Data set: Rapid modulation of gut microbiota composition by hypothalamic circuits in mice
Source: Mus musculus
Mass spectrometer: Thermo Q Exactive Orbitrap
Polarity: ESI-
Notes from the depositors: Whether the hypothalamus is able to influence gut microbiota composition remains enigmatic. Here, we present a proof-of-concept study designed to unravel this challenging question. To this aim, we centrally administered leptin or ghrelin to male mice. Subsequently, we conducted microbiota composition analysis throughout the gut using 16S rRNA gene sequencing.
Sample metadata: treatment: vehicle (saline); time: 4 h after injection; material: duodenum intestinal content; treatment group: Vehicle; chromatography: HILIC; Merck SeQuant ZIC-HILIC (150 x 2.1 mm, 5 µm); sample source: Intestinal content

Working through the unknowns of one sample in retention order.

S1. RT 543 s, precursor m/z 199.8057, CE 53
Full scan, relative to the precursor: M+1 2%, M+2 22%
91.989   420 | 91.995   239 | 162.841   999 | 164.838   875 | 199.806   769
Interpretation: Reads as inorganic or metal-containing ion. A better scan would help confirm this. (p = 0.60)

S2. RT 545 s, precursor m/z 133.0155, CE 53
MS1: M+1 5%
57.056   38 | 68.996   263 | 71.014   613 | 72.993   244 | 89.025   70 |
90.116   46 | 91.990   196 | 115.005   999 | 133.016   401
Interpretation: Precursor loses H2O to 115.005, C2H4O2 to 72.993. Small ions: 72.993 C2HO3-, 71.014 C3H3O2-.

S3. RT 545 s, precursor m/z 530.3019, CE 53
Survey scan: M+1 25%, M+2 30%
78.959   999 | 152.997   23 | 168.044   33 | 224.070   37 | 255.233   647 [C16H31O2-] |
256.237   34 | 257.240   36 | 480.310   233 | 482.317   36
Interpretation: Likely the lipid LPC 16:0 (C24H50NO7P, [M+Cl]-). (p = 0.81)
